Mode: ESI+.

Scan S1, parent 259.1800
140.1433   999 (C9H18N+) / 160.0969   281 / 123.1169   176 (C9H15+) / 161.1015   176 / 140.1090   131 / 158.1607   110 / 111.8719   107 / 167.7894   107 / 211.2072   102
-> Ion C16H23N2O+, likely [M+H]+ of C16H22N2O; structure open. (p = 0.72). Observed at 4.0 min.

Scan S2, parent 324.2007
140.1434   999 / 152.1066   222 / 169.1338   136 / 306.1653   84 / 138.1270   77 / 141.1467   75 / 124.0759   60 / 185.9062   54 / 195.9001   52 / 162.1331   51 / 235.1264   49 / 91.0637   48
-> Formula candidates: C14H30NO7+, score 0.50; C18H30NO2S+, score 0.08. Small ions: 140.1434 C9H18N+, 138.1270 C9H16N+. Observed at 4.0 min.

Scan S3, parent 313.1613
313.1620   999 (precursor) / 181.0834   493 (C8H14NaO3+) / 183.0626   202 (C7H12NaO4+) / 255.1201   109 (C11H20NaO5+) / 195.0989   100 (C9H16NaO3+) / 123.0416   61 (C5H8NaO2+) / 138.0651   57 / 140.1434   31 / 137.0572   22 (C6H10NaO2+) / 95.0467   16
-> Ion C14H26NaO6+, likely [M+Na]+ of C14H26O6; structure open. (p = 0.88). Observed at 4.1 min.

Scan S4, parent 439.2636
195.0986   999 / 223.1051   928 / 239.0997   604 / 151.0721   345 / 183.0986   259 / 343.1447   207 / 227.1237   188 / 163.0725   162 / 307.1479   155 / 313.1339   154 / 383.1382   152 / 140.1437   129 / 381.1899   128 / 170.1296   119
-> Formula candidates: C19H39N2O9+, score 0.11. Small ions: 140.1437 C9H18N+. Observed at 4.1 min.

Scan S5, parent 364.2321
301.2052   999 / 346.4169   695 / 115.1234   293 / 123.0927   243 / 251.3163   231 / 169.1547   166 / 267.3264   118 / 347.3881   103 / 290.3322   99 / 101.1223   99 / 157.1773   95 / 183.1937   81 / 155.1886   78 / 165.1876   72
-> Ion formula probably C17H34NO7+. A better scan would help confirm this. Some main peaks are unassigned, so the spectrum may be mixed. Observed at 4.1 min.

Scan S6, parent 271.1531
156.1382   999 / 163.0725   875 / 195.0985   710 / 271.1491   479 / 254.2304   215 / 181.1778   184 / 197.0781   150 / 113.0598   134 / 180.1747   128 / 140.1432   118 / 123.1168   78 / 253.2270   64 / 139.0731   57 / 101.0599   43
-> Ion formula probably C14H23O5+. This spectrum alone may not be enough to confirm it. Observed at 4.1 min.

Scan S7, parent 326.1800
133.0859   999 (C6H13O3+) / 326.1809   673 (precursor) / 221.1018   410 (C9H17O6+) / 309.1541   373 (C13H25O8+) / 133.0496   175 (C5H9O4+) / 177.1119   135 (C8H17O4+) / 221.1383   128 (C10H21O5+) / 177.0757   66 (C7H13O5+)
-> Tentatively 1,3,6,9,12,15,18-heptaoxacycloicosan-2-one, O=C1OCCOCCOCCOCCOCCOCCO1 (C13H24O8, [M+NH4]+). (p = 0.70). Observed at 4.2 min.
Chance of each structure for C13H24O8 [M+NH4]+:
1,3,6,9,12,15,18-heptaoxacycloicosan-2-one, O=C1OCCOCCOCCOCCOCCOCCO1 0.70
1,4,7,10,13,16-hexaoxacyclooctadecane-2-carboxylic acid, O=C(O)C1COCCOCCOCCOCCOCCO1 0.05
not listed 0.25

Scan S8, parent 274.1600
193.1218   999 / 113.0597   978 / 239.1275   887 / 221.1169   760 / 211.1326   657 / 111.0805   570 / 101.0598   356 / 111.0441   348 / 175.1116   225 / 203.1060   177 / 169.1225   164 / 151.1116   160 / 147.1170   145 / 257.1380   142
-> Not annotated. Observed at 4.2 min.

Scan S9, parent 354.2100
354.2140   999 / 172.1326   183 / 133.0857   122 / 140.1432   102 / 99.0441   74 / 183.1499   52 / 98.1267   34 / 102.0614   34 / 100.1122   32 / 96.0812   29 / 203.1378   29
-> Formula candidates: C19H32NO3S+, score 0.17; C15H32NO8+, score 0.17. Small ions: 140.1432 C9H18N+, 100.1122 C6H14N+, 96.0812 C6H10N+. Observed at 4.2 min.

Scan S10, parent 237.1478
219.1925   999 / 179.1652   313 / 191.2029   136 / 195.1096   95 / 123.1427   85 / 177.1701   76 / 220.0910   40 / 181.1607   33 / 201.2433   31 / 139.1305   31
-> The ion is C14H21O3+. A better scan would help confirm this. Some main peaks are unassigned, so the spectrum may be mixed. Observed at 4.3 min.

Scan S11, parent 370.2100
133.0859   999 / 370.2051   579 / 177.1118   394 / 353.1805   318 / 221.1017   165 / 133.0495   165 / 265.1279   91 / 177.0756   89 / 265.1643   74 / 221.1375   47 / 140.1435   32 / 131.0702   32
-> Not annotated. Observed at 4.3 min.

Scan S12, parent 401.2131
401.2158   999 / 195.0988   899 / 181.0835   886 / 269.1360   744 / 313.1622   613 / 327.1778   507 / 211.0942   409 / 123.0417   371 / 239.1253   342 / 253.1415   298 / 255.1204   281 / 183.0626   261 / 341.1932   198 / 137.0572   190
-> Precursor loses C2H4O2 to 341.1932. Observed at 4.4 min.

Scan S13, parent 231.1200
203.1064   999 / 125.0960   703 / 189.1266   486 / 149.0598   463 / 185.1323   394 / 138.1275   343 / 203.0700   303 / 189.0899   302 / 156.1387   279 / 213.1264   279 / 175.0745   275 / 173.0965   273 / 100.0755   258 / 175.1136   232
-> Small ions: 138.1275 C9H16N+. Observed at 4.4 min.

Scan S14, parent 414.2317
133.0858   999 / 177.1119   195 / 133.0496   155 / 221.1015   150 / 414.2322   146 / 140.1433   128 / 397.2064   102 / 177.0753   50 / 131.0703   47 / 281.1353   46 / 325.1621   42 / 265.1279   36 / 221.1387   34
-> Formula candidates: C17H36NO10+, score 0.73. Under C17H36NO10+: peaks explained: 397.2064 C17H33O10+, 325.1621 C17H25O6+, 221.1015 C9H17O6+, 177.1119 C8H17O4+, 177.0753 C7H13O5+, 133.0858 C6H13O3+, 133.0496 C5H9O4+, 131.0703 C6H11O3+. Precursor loses NH3 to 397.2064. Observed at 4.4 min.

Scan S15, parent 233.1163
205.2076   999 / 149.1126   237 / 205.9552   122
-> The ion is C14H17O3+. A better scan would help confirm this. Some main peaks are unassigned, so the spectrum may be mixed. Observed at 4.5 min.

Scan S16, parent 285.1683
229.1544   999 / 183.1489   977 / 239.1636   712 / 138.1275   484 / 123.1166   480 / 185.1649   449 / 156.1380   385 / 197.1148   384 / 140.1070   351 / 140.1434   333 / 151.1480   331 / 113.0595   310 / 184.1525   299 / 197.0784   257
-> Precursor loses CH2O2 to 239.1636, C6H10O5 to 123.1166. Small ions: 151.1480 C11H19+, 140.1434 C9H18N+, 138.1275 C9H16N+, 123.1166 C9H15+. Observed at 4.5 min.

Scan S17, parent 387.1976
387.1989   999 (precursor) / 255.1200   252 (C11H20NaO5+) / 195.0988   245 (C9H16NaO3+) / 183.0625   222 (C7H12NaO4+) / 313.1619   206 (C14H26NaO6+) / 181.0834   146 (C8H14NaO3+) / 137.0571   54 (C6H10NaO2+) / 123.0414   49 (C5H8NaO2+) / 253.1406   49 (C12H22NaO4+) / 197.0783   37 (C8H14NaO4+) / 138.0651   27 / 139.0729   26 (C6H12NaO2+) / 239.1246   23 (C11H20NaO4+) / 255.1567   20 (C12H24NaO4+)
-> Ion C17H32NaO8+, likely [M+Na]+ of C17H32O8; structure open. (p = 0.86). Observed at 4.5 min.

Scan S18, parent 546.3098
133.0859   999 (C6H13O3+) / 177.1119   168 (C8H17O4+) / 133.0497   151 (C5H9O4+) / 546.3071   95 (precursor) / 131.0703   85 (C6H11O3+) / 221.1011   61 (C9H17O6+) / 175.0964   54 (C8H15O4+) / 117.0910   40 (C6H13O2+) / 177.0759   34 / 115.0753   33
-> Ion C23H48NO13+, likely [M+NH4]+ of C23H44O13; structure open. (p = 0.83). Observed at 4.6 min.
Chance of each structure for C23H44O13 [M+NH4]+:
C=COCCOCCOCCOCCOCCOCCOCCOCCOCCOCCOC(=O)O (in silico) 0.09
O=CCOCCOCCOCCOCCOCCOCCOCCOCCOCCOCCC(=O)O 0.04
CC(=O)OCCOCCOCCOCCOCCOCCOCCOCCOCCOCCC(=O)O 0.03
C=COC(=O)OCCOCCOCCOCCOCCOCCOCCOCCOCCOCCO (in silico) 0.03
not listed 0.81

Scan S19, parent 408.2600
99.0441   999 (C5H7O2+) / 97.0648   899 (C6H9O+) / 123.0805   489 (C8H11O+) / 113.0598   470 (C6H9O2+) / 101.0598   414 (C5H9O2+) / 111.0803   366 (C7H11O+) / 408.2632   363 (precursor) / 115.0755   332 (C6H11O2+) / 109.0648   233 (C7H9O+) / 208.1690   229 (C13H22NO+) / 125.0594   205 (C7H9O2+) / 139.0750   178 (C8H11O2+) / 153.0907   162 (C9H13O2+) / 364.1859   160
-> Ion formula probably C19H38NO8+. (p = 0.77). Observed at 4.6 min.

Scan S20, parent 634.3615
133.0859   999 (C6H13O3+) / 177.1118   128 (C8H17O4+) / 133.0497   115 (C5H9O4+) / 131.0704   94 (C6H11O3+) / 634.3605   67 (precursor) / 175.0966   54 (C8H15O4+) / 221.1022   52 (C9H17O6+) / 117.0908   50 (C6H13O2+) / 115.0751   40 (C6H11O2+) / 177.0758   31
-> Ion C27H56NO15+, likely [M+NH4]+ of C27H52O15; structure open. (p = 0.88). Observed at 4.6 min.
Chance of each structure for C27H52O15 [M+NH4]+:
C=COCCOCCOCCOCCOCCOCCOCCOCCOCCOCCOCCOCCOC(=O)O (in silico) 0.09
CC(=O)OCCOCCOCCOCCOCCOCCOCCOCCOCCOCCOCCOCCC(=O)O 0.03
C=COC(=O)OCCOCCOCCOCCOCCOCCOCCOCCOCCOCCOCCOCCO (in silico) 0.03
not listed 0.85

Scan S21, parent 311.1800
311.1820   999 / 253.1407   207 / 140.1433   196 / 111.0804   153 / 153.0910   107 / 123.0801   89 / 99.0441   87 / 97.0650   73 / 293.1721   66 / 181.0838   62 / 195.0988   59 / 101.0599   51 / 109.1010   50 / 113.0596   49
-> Formula candidates: C12H27N2O7+, score 0.31. Small ions: 140.1433 C9H18N+, 109.1010 C8H13+. Observed at 4.7 min.

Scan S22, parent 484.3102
97.0649   999 (C6H9O+) / 123.0804   736 (C8H11O+) / 99.0442   654 (C5H7O2+) / 131.0701   398 (C6H11O3+) / 101.0599   366 (C5H9O2+) / 113.0599   318 (C6H9O2+) / 95.0857   309 (C7H11+) / 111.0807   244 (C7H11O+) / 115.0756   237 (C6H11O2+) / 141.0912   218 (C8H13O2+) / 484.3065   178 (precursor) / 215.1261   166 / 121.1015   159 (C9H13+) / 157.0856   150 (C8H13O3+)
-> Ion C22H46NO10+, likely [M+NH4]+ of C22H42O10; structure open. (p = 0.73). Observed at 4.7 min.

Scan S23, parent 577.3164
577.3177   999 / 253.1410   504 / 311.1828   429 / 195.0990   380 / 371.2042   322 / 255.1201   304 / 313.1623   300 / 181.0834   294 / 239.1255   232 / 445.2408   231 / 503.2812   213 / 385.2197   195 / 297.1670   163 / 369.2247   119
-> Formula candidates: C26H50NaO12+, score 0.11. Observed at 4.8 min.

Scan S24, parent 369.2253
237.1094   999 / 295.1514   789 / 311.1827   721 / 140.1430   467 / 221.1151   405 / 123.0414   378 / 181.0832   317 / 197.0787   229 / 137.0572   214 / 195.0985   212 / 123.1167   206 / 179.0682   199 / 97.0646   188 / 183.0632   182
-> Small ions: 140.1430 C9H18N+, 123.1167 C9H15+. Observed at 4.8 min.

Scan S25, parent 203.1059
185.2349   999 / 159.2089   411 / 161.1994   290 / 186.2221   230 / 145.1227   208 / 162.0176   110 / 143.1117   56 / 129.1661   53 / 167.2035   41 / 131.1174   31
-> The ion is C13H15O2+. A better scan would help confirm this. Some main peaks are unassigned, so the spectrum may be mixed. Observed at 4.9 min.

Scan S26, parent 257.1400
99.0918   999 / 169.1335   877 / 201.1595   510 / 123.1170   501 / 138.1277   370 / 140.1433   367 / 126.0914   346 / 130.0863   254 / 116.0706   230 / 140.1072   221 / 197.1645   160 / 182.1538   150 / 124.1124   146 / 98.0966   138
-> Small ions: 140.1433 C9H18N+, 138.1277 C9H16N+, 124.1124 C8H14N+, 123.1170 C9H15+, 99.0918 C5H11N2+, 98.0966 C6H12N+. Observed at 4.9 min.

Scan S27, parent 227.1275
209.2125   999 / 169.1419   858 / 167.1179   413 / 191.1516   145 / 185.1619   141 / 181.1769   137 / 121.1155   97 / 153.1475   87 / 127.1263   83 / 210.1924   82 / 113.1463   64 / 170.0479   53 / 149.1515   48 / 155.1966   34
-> The ion is C12H19O4+. A better scan would help confirm this. Some main peaks are unassigned, so the spectrum may be mixed. Observed at 4.9 min.

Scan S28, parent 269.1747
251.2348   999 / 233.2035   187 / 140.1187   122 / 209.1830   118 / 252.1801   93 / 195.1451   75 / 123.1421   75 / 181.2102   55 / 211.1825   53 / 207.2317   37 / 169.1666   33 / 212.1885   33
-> The ion is C15H25O4+. A better scan would help confirm this. Some main peaks are unassigned, so the spectrum may be mixed. Observed at 4.9 min.

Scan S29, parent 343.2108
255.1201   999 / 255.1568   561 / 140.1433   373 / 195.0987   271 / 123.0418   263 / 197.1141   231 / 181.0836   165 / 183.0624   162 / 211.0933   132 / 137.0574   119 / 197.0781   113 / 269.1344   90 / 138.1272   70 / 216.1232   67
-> Small ions: 140.1433 C9H18N+, 138.1272 C9H16N+. Observed at 4.9 min.

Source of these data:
Species: Homo sapiens
MS platform: LTQ Orbitrap Velos
Treatment: icMERS-CoV infection
Material: primary human airway epithelial cells
Method: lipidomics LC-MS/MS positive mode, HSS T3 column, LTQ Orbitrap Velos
Time: 24 h
Dataset: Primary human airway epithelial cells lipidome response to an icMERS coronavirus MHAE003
